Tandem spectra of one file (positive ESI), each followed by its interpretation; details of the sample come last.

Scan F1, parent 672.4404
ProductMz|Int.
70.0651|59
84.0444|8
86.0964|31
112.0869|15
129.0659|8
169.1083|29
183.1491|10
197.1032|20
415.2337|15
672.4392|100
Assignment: Ion formula probably C30H58N9O8+. Confidence 0.66. Retention 4.3 min.
Annotated peaks: 70.0651: C4H8N+; 84.0444: C4H6NO+; 86.0964: C5H12N+; 112.0869: C5H10N3+; 129.0659: C5H9N2O2+; 169.1083: C7H13N4O+; 183.1491: C10H19N2O+; 197.1032: C8H13N4O2+; 415.2337: C21H35O8+; 672.4392: C30H58N9O8+ (precursor)

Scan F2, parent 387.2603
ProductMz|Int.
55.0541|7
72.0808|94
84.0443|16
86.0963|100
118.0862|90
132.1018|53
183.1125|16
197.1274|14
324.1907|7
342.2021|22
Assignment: Ion formula probably C18H35N4O5+. Confidence 0.50. Retention 4.3 min.
Annotated peaks: 55.0541: C4H7+; 72.0808: C4H10N+; 84.0443: C4H6NO+; 86.0963: C5H12N+; 118.0862: C5H12NO2+; 132.1018: C6H14NO2+; 183.1125: C9H15N2O2+; 324.1907: C16H26N3O4+ loss of C2H9NO; 342.2021: C16H28N3O5+ loss of C2H7N

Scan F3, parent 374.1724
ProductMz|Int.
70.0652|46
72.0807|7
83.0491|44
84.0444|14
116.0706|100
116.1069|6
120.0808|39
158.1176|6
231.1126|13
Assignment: [M+H]+ of C19H23N3O5; a weak lead is O=C1CCC(C(=O)NC(Cc2ccccc2)C(=O)N2CCCC2C(=O)O)N1 or something close to it. A better scan would help confirm this. Confidence 0.54. Retention 4.3 min.
Annotated peaks: 70.0652: C4H8N+; 72.0807: C4H10N+; 83.0491: C5H7O+; 84.0444: C4H6NO+; 116.0706: C5H10NO2+; 116.1069: C6H14NO+; 120.0808: C8H10N+; 158.1176: C8H16NO2+; 231.1126: C13H15N2O2+
Possible structures (probability): O=C1CCC(C(=O)NC(Cc2ccccc2)C(=O)N2CCCC2C(=O)O)N1 as [M+H]+ (0.54); Glu-Phe-Pro, NC(CCC(=O)O)C(=O)NC(Cc1ccccc1)C(=O)N1CCCC1C(=O)O as [M+H-H2O]+ (0.06); something else (0.40)

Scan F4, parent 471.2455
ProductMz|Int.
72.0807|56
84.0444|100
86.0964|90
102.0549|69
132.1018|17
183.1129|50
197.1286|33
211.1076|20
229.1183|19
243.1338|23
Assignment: Ion C21H35N4O8+, likely [M+H]+ of C21H34N4O8; structure open. Confidence 0.80. Retention 4.4 min.
Annotated peaks: 72.0807: C4H10N+; 84.0444: C4H6NO+; 86.0964: C5H12N+; 102.0549: C4H8NO2+; 132.1018: C6H14NO2+; 183.1129: C9H15N2O2+; 197.1286: C10H17N2O2+; 211.1076: C10H15N2O3+; 229.1183: C10H17N2O4+; 243.1338: C11H19N2O4+

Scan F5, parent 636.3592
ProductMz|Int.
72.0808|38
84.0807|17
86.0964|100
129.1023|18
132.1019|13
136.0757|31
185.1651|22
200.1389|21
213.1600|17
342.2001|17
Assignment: Ion C31H50N5O9+, likely [M+H]+ of C31H49N5O9; structure open. Confidence 0.78. Retention 4.4 min.
Annotated peaks: 72.0808: C4H10N+; 84.0807: C5H10N+; 86.0964: C5H12N+; 129.1023: C6H13N2O+; 132.1019: C6H14NO2+; 136.0757: C8H10NO+; 185.1651: C10H21N2O+; 200.1389: C9H18N3O2+; 213.1600: C11H21N2O2+

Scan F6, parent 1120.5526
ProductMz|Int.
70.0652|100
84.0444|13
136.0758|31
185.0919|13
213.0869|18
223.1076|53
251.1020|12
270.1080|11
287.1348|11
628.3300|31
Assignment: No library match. Formula: undetermined. Low-mass fragments fit 136.0758 C8H10NO+, 84.0444 C4H6NO+, 70.0652 C4H8N+. Retention 4.4 min.

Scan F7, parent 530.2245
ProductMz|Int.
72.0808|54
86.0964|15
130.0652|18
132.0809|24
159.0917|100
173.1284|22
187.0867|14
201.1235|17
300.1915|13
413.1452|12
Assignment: Ion C25H32N5O8+, likely [M+H]+ of C25H31N5O8; structure open. Confidence 0.85. Retention 4.4 min.
Annotated peaks: 72.0808: C4H10N+; 86.0964: C5H12N+; 130.0652: C9H8N+; 132.0809: C9H10N+; 159.0917: C10H11N2+; 173.1284: C8H17N2O2+; 187.0867: C11H11N2O+; 201.1235: C9H17N2O3+; 300.1915: C14H26N3O4+; 413.1452: C20H21N4O6+
Possible structures (probability): CC(C)C(NC(=O)C(Cc1c[nH]c2ccccc12)NC(=O)C(CC(=O)O)NC(=O)C1CCC(=O)N1)C(=O)O as [M+H]+ (in silico) (0.12); CC(C)C(NC(=O)C(Cc1c[nH]c2ccccc12)NC(=O)C(CC(=O)O)NC(=O)C(N)CCC(=O)O)C(=O)O as [M+H-H2O]+ (in silico) (0.04); something else (0.84)

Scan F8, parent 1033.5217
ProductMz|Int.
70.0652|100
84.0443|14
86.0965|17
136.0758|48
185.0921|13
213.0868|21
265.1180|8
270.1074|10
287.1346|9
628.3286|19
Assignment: Ion C47H73N10O16+, likely [M+H]+ of C47H72N10O16; structure open. Confidence 0.89. Retention 4.4 min.
Annotated peaks: 70.0652: C4H8N+; 84.0443: C4H6NO+; 86.0965: C5H12N+; 136.0758: C8H10NO+; 185.0921: C8H13N2O3+; 213.0868: C9H13N2O4+; 265.1180: C13H17N2O4+

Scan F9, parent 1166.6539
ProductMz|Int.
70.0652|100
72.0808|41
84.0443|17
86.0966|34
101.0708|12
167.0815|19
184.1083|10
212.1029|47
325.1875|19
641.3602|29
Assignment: Ion C56H88N13O14+, likely [2M+NH4]+ of C28H42N6O7; structure open. Likely class: Polypeptides. This ion alone may not settle the call. Confidence 0.85. Retention 4.4 min.
Annotated peaks: 70.0652: C4H8N+; 72.0808: C4H10N+; 84.0443: C4H6NO+; 86.0966: C5H12N+; 101.0708: C4H9N2O+; 167.0815: C8H11N2O2+; 184.1083: C8H14N3O2+; 212.1029: C9H14N3O3+

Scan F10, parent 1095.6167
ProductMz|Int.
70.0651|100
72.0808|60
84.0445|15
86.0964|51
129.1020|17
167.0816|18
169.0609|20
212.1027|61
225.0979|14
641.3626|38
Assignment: Ion formula probably C48H83N14O15+. Likely class: Polypeptides. Confidence 0.69. Retention 4.4 min.
Annotated peaks: 70.0651: C4H8N+; 72.0808: C4H10N+; 84.0445: C4H6NO+; 86.0964: C5H12N+; 129.1020: C6H13N2O+; 167.0816: C8H11N2O2+; 169.0609: C7H9N2O3+; 212.1027: C9H14N3O3+

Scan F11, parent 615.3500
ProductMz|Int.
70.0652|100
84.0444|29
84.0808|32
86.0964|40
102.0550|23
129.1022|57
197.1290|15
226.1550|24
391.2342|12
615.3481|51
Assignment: Ion formula probably C31H47N6O7+. Confidence 0.62. Retention 4.4 min.
Annotated peaks: 70.0652: C4H8N+; 84.0444: C4H6NO+; 84.0808: C5H10N+; 86.0964: C5H12N+; 102.0550: C4H8NO2+; 129.1022: C6H13N2O+; 197.1290: C10H17N2O2+; 226.1550: C11H20N3O2+; 391.2342: C20H31N4O4+; 615.3481: C31H47N6O7+ (precursor)

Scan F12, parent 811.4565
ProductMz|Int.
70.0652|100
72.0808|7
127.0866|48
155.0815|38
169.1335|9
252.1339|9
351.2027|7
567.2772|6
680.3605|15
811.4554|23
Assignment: Ion formula probably C37H63N8O12+. Confidence 0.65. Retention 4.4 min.
Annotated peaks: 70.0652: C4H8N+; 72.0808: C4H10N+; 127.0866: C6H11N2O+; 155.0815: C7H11N2O2+; 169.1335: C9H17N2O+; 252.1339: C12H18N3O3+; 680.3605: C31H50N7O10+; 811.4554: C37H63N8O12+ (precursor)

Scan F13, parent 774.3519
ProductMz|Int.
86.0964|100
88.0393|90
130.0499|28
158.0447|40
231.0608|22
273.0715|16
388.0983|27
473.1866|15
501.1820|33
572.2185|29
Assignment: Ion C32H52N7O15+, likely [M+H]+ of C32H51N7O15; structure open. Confidence 0.87. Retention 4.5 min.
Annotated peaks: 86.0964: C5H12N+; 88.0393: C3H6NO2+; 130.0499: C5H8NO3+; 158.0447: C6H8NO4+; 231.0608: C8H11N2O6+; 273.0715: C10H13N2O7+

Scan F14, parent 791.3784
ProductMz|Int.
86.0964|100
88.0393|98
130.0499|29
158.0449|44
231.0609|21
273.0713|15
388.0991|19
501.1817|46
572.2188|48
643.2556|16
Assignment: Ion formula probably C32H55N8O15+. Confidence 0.65. Retention 4.5 min.
Annotated peaks: 86.0964: C5H12N+; 88.0393: C3H6NO2+; 130.0499: C5H8NO3+; 158.0449: C6H8NO4+; 231.0609: C8H11N2O6+; 273.0713: C10H13N2O7+; 572.2188: C23H34N5O12+

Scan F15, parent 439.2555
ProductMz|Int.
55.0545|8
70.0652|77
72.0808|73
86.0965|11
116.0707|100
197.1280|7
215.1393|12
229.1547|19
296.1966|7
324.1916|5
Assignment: Ion C21H35N4O6+, likely [M+H]+ of C21H34N4O6; structure open. Confidence 0.83. Retention 4.5 min.
Annotated peaks: 55.0545: C4H7+; 70.0652: C4H8N+; 72.0808: C4H10N+; 86.0965: C5H12N+; 116.0707: C5H10NO2+; 197.1280: C10H17N2O2+; 215.1393: C10H19N2O3+; 229.1547: C11H21N2O3+; 296.1966: C15H26N3O3+; 324.1916: C16H26N3O4+

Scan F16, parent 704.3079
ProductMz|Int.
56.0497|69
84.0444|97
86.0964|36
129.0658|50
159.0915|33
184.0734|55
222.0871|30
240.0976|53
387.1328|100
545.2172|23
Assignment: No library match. Formula: undetermined. Low-mass fragments fit 159.0915 C10H11N2+, 129.0658 C5H9N2O2+, 86.0964 C5H12N+, 84.0444 C4H6NO+, 56.0497 C3H6N+. Retention 4.5 min.

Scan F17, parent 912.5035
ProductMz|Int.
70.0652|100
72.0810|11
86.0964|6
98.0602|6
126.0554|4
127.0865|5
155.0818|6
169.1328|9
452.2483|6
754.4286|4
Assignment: Ion C41H70N9O14+, likely [M+H]+ of C41H69N9O14; structure open. Likely class: Polypeptides. Confidence 0.88. Retention 4.5 min.
Annotated peaks: 70.0652: C4H8N+; 72.0810: C4H10N+; 86.0964: C5H12N+; 98.0602: C5H8NO+; 126.0554: C6H8NO2+; 127.0865: C6H11N2O+; 155.0818: C7H11N2O2+; 169.1328: C9H17N2O+; 754.4286: C30H60N9O13+

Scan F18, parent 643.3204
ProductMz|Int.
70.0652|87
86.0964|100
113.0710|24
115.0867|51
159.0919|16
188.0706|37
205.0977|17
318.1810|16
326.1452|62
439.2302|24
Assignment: Ion C30H43N8O8+, likely [M+H]+ of C30H42N8O8; structure open. Likely class: Polypeptides. Confidence 0.89. Retention 4.5 min.
Annotated peaks: 70.0652: C4H8N+; 86.0964: C5H12N+; 113.0710: C5H9N2O+; 115.0867: C5H11N2O+; 159.0919: C10H11N2+; 188.0706: C11H10NO2+; 205.0977: C11H13N2O2+; 318.1810: C17H24N3O3+; 326.1452: C13H20N5O5+; 439.2302: C19H31N6O6+

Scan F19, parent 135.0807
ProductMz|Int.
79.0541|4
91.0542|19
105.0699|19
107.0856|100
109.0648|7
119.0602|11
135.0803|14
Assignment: Ion C9H11O+, likely [M+H]+ of C9H10O; structure open. Likely class: Benzene and substituted derivatives. Confidence 0.87. Retention 4.5 min.
Annotated peaks: 79.0541: C6H7+ loss of C3H4O; 91.0542: C7H7+ loss of C2H4O; 105.0699: C8H9+ loss of CH2O; 107.0856: C8H11+ loss of CO; 109.0648: C7H9O+ loss of C2H2; 135.0803: C9H11O+ (precursor)
Possible structures for C9H10O [M+H]+ (probability): 3,4-Dimethylbenzaldehyde, Cc1ccc(C=O)cc1C (0.15); 2,4-Dimethylbenzaldehyde, Cc1ccc(C=O)c(C)c1 (0.07); 3,5-Dimethylbenzaldehyde, Cc1cc(C)cc(C=O)c1 (0.04); something else (0.74)

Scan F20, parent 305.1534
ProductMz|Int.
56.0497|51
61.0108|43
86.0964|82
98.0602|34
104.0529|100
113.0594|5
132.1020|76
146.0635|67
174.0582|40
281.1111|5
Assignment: [M+H]+ of C13H24N2O4S; a weak lead is N-acetyl-methionyl-leucine, CSCCC(NC(C)=O)C(=O)NC(CC(C)C)C(=O)O or something close to it. Likely class: Carboxylic acids and derivatives. Confidence 0.51. Retention 4.5 min.
Annotated peaks: 56.0497: C3H6N+; 61.0108: C2H5S+; 86.0964: C5H12N+; 98.0602: C5H8NO+; 104.0529: C4H10NS+; 113.0594: C6H9O2+; 132.1020: C6H14NO2+; 146.0635: C6H12NOS+; 174.0582: C7H12NO2S+
Possible structures for C13H24N2O4S [M+H]+ (probability): N-acetyl-methionyl-leucine, CSCCC(NC(C)=O)C(=O)NC(CC(C)C)C(=O)O (0.42); N-acetyl-methionyl-isoleucine, CCC(C)C(NC(=O)C(CCSC)NC(C)=O)C(=O)O (0.10); something else (0.48)

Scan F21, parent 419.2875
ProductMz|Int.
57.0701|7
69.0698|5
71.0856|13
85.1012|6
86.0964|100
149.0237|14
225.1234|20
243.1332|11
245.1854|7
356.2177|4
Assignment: Ion formula probably C19H39N4O6+. This ion alone may not settle the call. Confidence 0.57. Retention 4.6 min.
Annotated peaks: 57.0701: C4H9+; 69.0698: C5H9+; 71.0856: C5H11+; 85.1012: C6H13+; 86.0964: C5H12N+; 149.0237: C8H5O3+; 225.1234: C11H17N2O3+; 243.1332: C11H19N2O4+; 245.1854: C12H25N2O3+; 356.2177: C17H30N3O5+ loss of C2H9NO

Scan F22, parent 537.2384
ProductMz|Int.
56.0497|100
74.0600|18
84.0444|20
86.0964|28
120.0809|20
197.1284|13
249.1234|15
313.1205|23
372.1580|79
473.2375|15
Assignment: Ion C25H37N4O7S+, likely [M+H]+ of C25H36N4O7S; structure open. Likely class: Polypeptides. Confidence 0.81. Retention 4.6 min.
Annotated peaks: 56.0497: C3H6N+; 74.0600: C3H8NO+; 84.0444: C4H6NO+; 86.0964: C5H12N+; 120.0809: C8H10N+; 197.1284: C10H17N2O2+; 249.1234: C13H17N2O3+; 313.1205: C14H21N2O4S+; 473.2375: C24H33N4O6+ loss of CH4OS
Possible structures for C25H36N4O7S [M+H]+ (probability): CCC(C)C(NC(=O)C1CCC(=O)N1)C(=O)NC(CCS(C)=O)C(=O)NC(Cc1ccccc1)C(=O)O (in silico) (0.15); CC(C)CC(NC(=O)C1CCC(=O)N1)C(=O)NC(CCS(C)=O)C(=O)NC(Cc1ccccc1)C(=O)O (in silico) (0.07); something else (0.78)

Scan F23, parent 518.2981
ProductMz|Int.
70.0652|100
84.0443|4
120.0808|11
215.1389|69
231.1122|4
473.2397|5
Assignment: Ion formula probably C26H40N5O6+. Confidence 0.65. Retention 4.6 min.
Annotated peaks: 70.0652: C4H8N+; 84.0443: C4H6NO+; 120.0808: C8H10N+; 215.1389: C10H19N2O3+; 231.1122: C13H15N2O2+; 473.2397: C24H33N4O6+ loss of C2H7N

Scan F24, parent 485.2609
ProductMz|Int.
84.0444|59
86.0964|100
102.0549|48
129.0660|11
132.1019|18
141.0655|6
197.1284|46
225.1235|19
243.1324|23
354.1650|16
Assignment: Ion C22H37N4O8+, likely [M+H]+ of C22H36N4O8; structure open. Likely class: Polypeptides. Confidence 0.90. Retention 4.6 min.
Annotated peaks: 84.0444: C4H6NO+; 86.0964: C5H12N+; 102.0549: C4H8NO2+; 129.0660: C5H9N2O2+; 132.1019: C6H14NO2+; 141.0655: C6H9N2O2+; 197.1284: C10H17N2O2+; 225.1235: C11H17N2O3+; 354.1650: C16H24N3O6+

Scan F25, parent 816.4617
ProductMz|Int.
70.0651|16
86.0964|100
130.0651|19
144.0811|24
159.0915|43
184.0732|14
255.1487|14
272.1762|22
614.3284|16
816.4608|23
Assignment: Ion C39H62N9O10+, likely [M+H]+ of C39H61N9O10; structure open. Likely class: Polypeptides. Confidence 0.74. Retention 4.7 min.
Annotated peaks: 70.0651: C4H8N+; 86.0964: C5H12N+; 130.0651: C9H8N+; 144.0811: C10H10N+; 159.0915: C10H11N2+; 184.0732: C9H12O4+•; 255.1487: C16H19N2O+; 272.1762: C16H22N3O+; 816.4608: C39H62N9O10+ (precursor)

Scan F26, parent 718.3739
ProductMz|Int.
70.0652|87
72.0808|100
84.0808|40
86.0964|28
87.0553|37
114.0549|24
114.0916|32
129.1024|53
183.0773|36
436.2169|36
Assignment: Ion C34H52N7O10+, likely [M+H]+ of C34H51N7O10; structure open. Confidence 0.81. Retention 4.7 min.
Annotated peaks: 70.0652: C4H8N+; 72.0808: C4H10N+; 84.0808: C5H10N+; 86.0964: C5H12N+; 87.0553: C3H7N2O+; 114.0549: C5H8NO2+; 114.0916: C6H12NO+; 129.1024: C6H13N2O+; 183.0773: C8H11N2O3+
Possible structures for C34H51N7O10 [M+H]+ (probability): CC(=O)NC(C(=O)NC(CC(N)=O)C(=O)N1CCCC1C(=O)NC(C(=O)NC(C(=O)NC(Cc1ccccc1)C(=O)O)C(C)C)C(C)O)C(C)C (in silico) (0.18); something else (0.82)

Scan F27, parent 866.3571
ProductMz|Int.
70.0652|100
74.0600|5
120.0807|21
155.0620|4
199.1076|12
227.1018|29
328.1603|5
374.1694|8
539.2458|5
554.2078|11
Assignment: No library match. Formula: undetermined. Low-mass fragments fit 120.0807 C8H10N+, 70.0652 C4H8N+. Retention 4.7 min.

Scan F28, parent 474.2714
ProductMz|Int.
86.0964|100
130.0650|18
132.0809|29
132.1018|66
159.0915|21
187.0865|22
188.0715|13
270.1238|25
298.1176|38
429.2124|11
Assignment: Ion formula probably C24H36N5O5+. Confidence 0.58. Retention 4.8 min.
Annotated peaks: 86.0964: C5H12N+; 130.0650: C9H8N+; 132.0809: C9H10N+; 132.1018: C6H14NO2+; 159.0915: C10H11N2+; 187.0865: C11H11N2O+; 188.0715: C11H10NO2+; 270.1238: C15H16N3O2+; 298.1176: C16H16N3O3+; 429.2124: C22H29N4O5+ loss of C2H7N

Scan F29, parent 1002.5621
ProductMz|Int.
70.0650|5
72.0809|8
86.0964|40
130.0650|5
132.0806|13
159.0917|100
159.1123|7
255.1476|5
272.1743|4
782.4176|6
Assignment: [M+H]+ of C47H75N11O13; a weak lead is CCC(C)C(NC(=O)C(Cc1c[nH]c2ccccc12)NC(=O)C(C)NC(=O)C(CC(C)C)NC(=O)C(CC(C)C)NC(=O)C(N)CO)C(=O)NC(C(=O)NC(CCC(N)=O)C(=O)NC(C)C(=O)O)C(C)O or something close to it. Confidence 0.51. Retention 4.8 min.
Annotated peaks: 70.0650: C4H8N+; 72.0809: C4H10N+; 86.0964: C5H12N+; 130.0650: C9H8N+; 132.0806: C9H10N+; 159.0917: C10H11N2+; 159.1123: C7H15N2O2+

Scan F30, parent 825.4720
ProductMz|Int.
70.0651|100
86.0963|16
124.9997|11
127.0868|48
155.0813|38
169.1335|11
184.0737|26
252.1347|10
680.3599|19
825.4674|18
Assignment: Ion formula probably C38H65N8O12+. Confidence 0.76. Retention 4.8 min.
Annotated peaks: 70.0651: C4H8N+; 86.0963: C5H12N+; 127.0868: C6H11N2O+; 155.0813: C7H11N2O2+; 169.1335: C9H17N2O+; 252.1347: C12H18N3O3+; 680.3599: C31H50N7O10+; 825.4674: C38H65N8O12+ (precursor)

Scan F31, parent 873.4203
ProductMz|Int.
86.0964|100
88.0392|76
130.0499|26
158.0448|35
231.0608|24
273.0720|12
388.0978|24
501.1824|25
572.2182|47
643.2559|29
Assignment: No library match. Formula: undetermined. Low-mass fragments fit 130.0499 C5H8NO3+, 88.0392 C3H6NO2+, 86.0964 C5H12N+. Retention 4.8 min.

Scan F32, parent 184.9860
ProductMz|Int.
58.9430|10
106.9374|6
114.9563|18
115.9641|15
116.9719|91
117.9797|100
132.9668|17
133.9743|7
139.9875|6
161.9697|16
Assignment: Likely inorganic or metal-containing ion. Confidence 0.80. Retention 4.8 min.

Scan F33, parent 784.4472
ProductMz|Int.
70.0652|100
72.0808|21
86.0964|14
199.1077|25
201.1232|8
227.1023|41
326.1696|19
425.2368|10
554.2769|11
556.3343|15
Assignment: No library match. Formula: undetermined. Low-mass fragments fit 86.0964 C5H12N+, 72.0808 C4H10N+, 70.0652 C4H8N+. Retention 4.9 min.

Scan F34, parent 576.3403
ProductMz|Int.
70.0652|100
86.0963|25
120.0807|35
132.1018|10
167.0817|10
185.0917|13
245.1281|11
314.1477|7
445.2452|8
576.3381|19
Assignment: [M+H]+ of C29H45N5O7; a weak lead is CCC(C)C(NC(=O)C(CO)NC(=O)C1CCCN1C(=O)C(CC(C)C)NC(=O)C(N)Cc1ccccc1)C(=O)O or something close to it. Likely class: Polypeptides. Confidence 0.52. Retention 4.9 min.
Annotated peaks: 70.0652: C4H8N+; 86.0963: C5H12N+; 120.0807: C8H10N+; 132.1018: C6H14NO2+; 167.0817: C8H11N2O2+; 185.0917: C8H13N2O3+; 245.1281: C14H17N2O2+; 445.2452: C23H33N4O5+; 576.3381: C29H46N5O7+ (precursor)

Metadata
Organism or sample type: Homo sapiens
Instrument: Q Exactive
Sample metadata: clinical group: cystic fibrosis; treatment: before Trikafta
Dataset: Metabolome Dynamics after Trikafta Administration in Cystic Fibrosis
Keywords: Cystic fibrosis, TRIKAFTA
